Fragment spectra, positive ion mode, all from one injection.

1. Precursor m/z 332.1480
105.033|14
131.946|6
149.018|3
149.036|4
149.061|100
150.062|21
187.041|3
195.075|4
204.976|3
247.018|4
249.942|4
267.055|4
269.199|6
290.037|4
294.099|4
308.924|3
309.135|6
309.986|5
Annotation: Ion formula probably C18H22NO5+. A better scan would help confirm this. Observed at 3.7 min.
Fragment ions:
  m/z 105.033 C7H5O+
  m/z 149.061 C9H9O2+

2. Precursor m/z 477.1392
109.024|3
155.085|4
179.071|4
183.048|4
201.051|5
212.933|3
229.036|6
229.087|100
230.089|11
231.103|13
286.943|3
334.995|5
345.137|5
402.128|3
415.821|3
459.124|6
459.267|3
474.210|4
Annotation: Ion formula probably C23H25O11+. Observed at 3.9 min.
Fragment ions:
  m/z 155.085 C12H11+
  m/z 179.071 C10H11O3+
  m/z 183.048 C5H11O7+
  m/z 229.036 C9H9O7+
  m/z 229.087 C14H13O3+
  m/z 231.103 C14H15O3+
  m/z 459.124 C23H23O10+

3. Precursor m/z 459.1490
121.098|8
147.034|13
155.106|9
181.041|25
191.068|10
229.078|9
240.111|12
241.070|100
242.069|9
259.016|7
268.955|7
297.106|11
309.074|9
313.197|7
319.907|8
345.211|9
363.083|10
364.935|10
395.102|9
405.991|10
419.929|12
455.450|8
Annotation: Likely triacetin, CC(=O)OCC(COC(C)=O)OC(C)=O (C9H14O6, [2M+Na]+). Class: Glycerolipids. This ion alone may not settle the call. Observed at 2.5 min.
Fragment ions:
  m/z 155.106 C9H15O2+
  m/z 191.068 C9H12NaO3+

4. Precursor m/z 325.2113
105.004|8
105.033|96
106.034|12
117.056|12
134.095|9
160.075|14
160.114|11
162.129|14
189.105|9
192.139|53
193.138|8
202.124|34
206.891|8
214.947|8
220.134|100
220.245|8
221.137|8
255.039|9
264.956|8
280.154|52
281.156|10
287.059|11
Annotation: Ion formula probably C17H29N2O4+. A better scan would help confirm this. Observed at 4.5 min.
Structure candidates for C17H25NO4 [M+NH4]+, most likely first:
  COCC(=O)N(c1c(C)cccc1C)C(C)C(=O)OC(C)C, p=21%
  none of these, p=79%
Fragment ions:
  m/z 105.033 C7H5O+
  m/z 117.056 C5H9O3+
  m/z 160.075 C10H10NO+
  m/z 192.139 C12H18NO+
  m/z 220.134 C13H18NO2+
  m/z 280.154 C15H22NO4+

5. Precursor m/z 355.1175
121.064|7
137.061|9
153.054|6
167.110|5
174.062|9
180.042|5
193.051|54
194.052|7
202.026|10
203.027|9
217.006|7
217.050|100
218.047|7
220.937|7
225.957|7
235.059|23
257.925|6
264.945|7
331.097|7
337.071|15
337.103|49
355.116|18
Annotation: Ion formula probably C20H19O6+. A better scan would help confirm this. Observed at 5.2 min.
Structure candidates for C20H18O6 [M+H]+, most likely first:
  CCOc1cc(C=C2C(=O)OC(C)(c3ccccc3)OC2=O)ccc1O, p=7%
  CC(=CCc1c(O)ccc2c1OC(c1ccc(O)cc1)CC2=O)C(=O)O, p=3%
  none of these, p=90%
Fragment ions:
  m/z 121.064 C8H9O+
  m/z 137.061 C8H9O2+
  m/z 153.054 C8H9O3+
  m/z 193.051 C10H9O4+
  m/z 217.050 C12H9O4+
  m/z 235.059 C12H11O5+
  m/z 355.116 C20H19O6+ precursor

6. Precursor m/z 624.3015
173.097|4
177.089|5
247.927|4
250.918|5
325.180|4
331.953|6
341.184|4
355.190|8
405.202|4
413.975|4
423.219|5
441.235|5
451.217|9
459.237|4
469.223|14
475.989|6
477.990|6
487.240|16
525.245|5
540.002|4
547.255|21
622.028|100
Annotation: Ion formula probably C31H46NO12+. Much of the strong signal is not assigned to this ion. Observed at 3.7 min.

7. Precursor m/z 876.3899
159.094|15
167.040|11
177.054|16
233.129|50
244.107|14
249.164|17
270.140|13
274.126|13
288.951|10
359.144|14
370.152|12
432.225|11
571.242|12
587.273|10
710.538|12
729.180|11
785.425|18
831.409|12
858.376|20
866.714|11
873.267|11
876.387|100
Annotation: Neutral losses: H2O to 858.376. Observed at 3.6 min.

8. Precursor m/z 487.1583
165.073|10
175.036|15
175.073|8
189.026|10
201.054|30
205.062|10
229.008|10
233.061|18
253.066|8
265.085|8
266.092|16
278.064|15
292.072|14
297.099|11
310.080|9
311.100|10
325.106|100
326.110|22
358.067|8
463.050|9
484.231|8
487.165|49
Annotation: Ion formula probably C25H27O10+. A better scan would help confirm this. Observed at 3.5 min.
Fragment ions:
  m/z 201.054 C12H9O3+
  m/z 233.061 C16H9O2+
  m/z 265.085 C17H13O3+
  m/z 297.099 C14H17O7+
  m/z 311.100 C11H19O10+
  m/z 325.106 C19H17O5+
  m/z 487.165 C25H27O10+ precursor

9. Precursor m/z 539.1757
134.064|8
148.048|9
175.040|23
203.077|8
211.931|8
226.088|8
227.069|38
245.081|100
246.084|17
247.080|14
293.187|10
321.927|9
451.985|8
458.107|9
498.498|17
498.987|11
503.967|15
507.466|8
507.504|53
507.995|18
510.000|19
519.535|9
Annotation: Ion formula probably C25H31O13+. Observed at 2.7 min.
Fragment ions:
  m/z 175.040 C10H7O3+
  m/z 227.069 C14H11O3+
  m/z 245.081 C14H13O4+
  m/z 247.080 C10H15O7+

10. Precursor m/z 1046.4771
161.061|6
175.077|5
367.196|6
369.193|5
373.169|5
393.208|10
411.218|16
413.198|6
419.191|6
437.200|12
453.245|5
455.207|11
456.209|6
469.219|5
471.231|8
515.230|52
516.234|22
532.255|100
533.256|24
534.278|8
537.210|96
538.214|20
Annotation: Ion formula probably C53H64N11O12+. Much of the strong signal is not assigned to this ion. Observed at 5.3 min.

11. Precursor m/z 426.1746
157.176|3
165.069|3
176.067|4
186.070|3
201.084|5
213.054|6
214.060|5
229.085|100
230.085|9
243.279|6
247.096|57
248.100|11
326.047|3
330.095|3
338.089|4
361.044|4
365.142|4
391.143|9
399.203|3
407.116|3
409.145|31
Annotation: Ion formula probably C20H28NO9+. Observed at 2.4 min.
Structure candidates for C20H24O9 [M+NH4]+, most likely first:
  CC(C)(OC1OC(CO)C(O)C(O)C1O)C1Cc2c(ccc3ccc(=O)oc23)O1, p=14%
  none of these, p=86%
Fragment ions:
  m/z 213.054 C13H9O3+
  m/z 229.085 C14H13O3+
  m/z 230.085 C6H16NO8+
  m/z 247.096 C14H15O4+

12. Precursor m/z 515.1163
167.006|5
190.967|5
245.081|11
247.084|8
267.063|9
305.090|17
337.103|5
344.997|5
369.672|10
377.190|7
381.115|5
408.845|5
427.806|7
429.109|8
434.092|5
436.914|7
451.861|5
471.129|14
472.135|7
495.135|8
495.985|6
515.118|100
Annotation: Ion formula probably C23H24NaO12+. Observed at 3.7 min.

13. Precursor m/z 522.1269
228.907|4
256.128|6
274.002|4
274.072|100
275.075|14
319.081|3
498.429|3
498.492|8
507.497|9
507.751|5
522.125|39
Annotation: Formula candidates: C23H24NO13+, score 0.15. Observed at 3.7 min.

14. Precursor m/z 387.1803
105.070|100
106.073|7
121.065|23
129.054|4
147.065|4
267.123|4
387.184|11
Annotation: Tentatively Cc1ccc(C2OC3COC(c4ccc(C)cc4)OC3C(C(O)CO)O2)cc1 (C22H26O6, [M+H]+). Observed at 5.4 min.
Structure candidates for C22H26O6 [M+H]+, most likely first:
  Cc1ccc(C2OC3COC(c4ccc(C)cc4)OC3C(C(O)CO)O2)cc1, p=50%
  Cc1ccc(C2OCC(C3OC(c4ccc(C)cc4)OC3C(O)CO)O2)cc1, p=5%
  Cc1ccc(C2OCC(C(O)C(O)C3COC(c4ccc(C)cc4)O3)O2)cc1, p=4%
  none of these, p=41%
Fragment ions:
  m/z 105.070 C8H9+
  m/z 121.065 C8H9O+
  m/z 129.054 C6H9O3+
  m/z 147.065 C6H11O4+
  m/z 387.184 C22H27O6+ precursor

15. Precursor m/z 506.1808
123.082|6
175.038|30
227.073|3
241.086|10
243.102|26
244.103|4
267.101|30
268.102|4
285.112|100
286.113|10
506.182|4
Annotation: Fragments with one fitting formula: 123.082 C8H11O+. Formula candidates: C20H32N3O10S+, score 0.13. Observed at 5.1 min.

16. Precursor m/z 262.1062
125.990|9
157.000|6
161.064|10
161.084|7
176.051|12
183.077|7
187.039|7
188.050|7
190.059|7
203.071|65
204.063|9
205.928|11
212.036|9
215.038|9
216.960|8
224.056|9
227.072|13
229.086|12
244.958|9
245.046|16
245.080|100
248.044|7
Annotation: Neutral losses: NH3 to 245.080. Formula candidates: C14H16NO4+, score 0.85. Under C14H16NO4+: main product ions: 245.080 C14H13O4+, 203.071 C12H11O3+, 187.039 C11H7O3+. Observed at 3.9 min.

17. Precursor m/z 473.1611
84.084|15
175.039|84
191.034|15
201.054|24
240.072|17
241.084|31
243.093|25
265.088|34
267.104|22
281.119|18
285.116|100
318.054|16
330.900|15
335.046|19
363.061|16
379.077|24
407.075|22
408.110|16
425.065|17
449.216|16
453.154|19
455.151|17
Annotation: Neutral losses: H2O to 455.151, HF to 453.154. Observed at 5.2 min.

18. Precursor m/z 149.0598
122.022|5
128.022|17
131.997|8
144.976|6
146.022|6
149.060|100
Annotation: Ion formula probably C9H9O2+. Observed at 4.0 min.

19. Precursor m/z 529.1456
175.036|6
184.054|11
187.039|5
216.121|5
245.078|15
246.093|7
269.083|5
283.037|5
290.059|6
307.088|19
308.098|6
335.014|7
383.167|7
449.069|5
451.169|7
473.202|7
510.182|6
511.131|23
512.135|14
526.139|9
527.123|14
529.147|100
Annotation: Neutral losses: H2O to 511.131. Observed at 4.6 min.

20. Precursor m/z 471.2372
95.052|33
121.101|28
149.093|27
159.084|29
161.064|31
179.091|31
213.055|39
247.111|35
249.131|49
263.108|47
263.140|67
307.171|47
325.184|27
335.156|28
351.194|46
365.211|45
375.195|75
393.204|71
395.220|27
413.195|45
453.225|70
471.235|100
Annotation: Ion formula probably C27H35O7+. Observed at 5.3 min.
Fragment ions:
  m/z 121.101 C9H13+
  m/z 179.091 C7H15O5+
  m/z 213.055 C13H9O3+
  m/z 247.111 C18H15O+
  m/z 249.131 C11H21O6+
  m/z 263.108 C18H15O2+
  m/z 307.171 C21H23O2+
  m/z 351.194 C23H27O3+
  m/z 365.211 C24H29O3+
  m/z 375.195 C25H27O3+
  m/z 393.204 C25H29O4+
  m/z 395.220 C25H31O4+
  m/z 413.195 C24H29O6+
  m/z 453.225 C27H33O6+
  m/z 471.235 C27H35O7+ precursor

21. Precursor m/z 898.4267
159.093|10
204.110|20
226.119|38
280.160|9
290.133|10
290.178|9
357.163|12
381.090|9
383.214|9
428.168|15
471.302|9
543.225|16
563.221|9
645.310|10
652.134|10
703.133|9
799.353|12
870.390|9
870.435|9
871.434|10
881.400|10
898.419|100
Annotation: Neutral losses: NH3 to 881.400, CO to 870.435, C2H4 to 870.390. Observed at 3.2 min.

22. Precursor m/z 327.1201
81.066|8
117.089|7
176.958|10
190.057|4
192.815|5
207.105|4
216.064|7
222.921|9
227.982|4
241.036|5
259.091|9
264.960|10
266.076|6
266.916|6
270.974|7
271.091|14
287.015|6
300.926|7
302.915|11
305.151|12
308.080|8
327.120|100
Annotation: Ion formula probably C19H19O5+. A better scan would help confirm this. Observed at 5.2 min.

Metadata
Sample origin: Citrus sinensis
Instrument: maXis 4G
Preparation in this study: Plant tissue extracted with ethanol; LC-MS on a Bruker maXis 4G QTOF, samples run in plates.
Strain: Ruby Red
Genotype: rootstock: 897 (Cleo x Flying Dragon Trifoliate)
Health: Sick
Material: Roots
Hlb disease rating: 3
Data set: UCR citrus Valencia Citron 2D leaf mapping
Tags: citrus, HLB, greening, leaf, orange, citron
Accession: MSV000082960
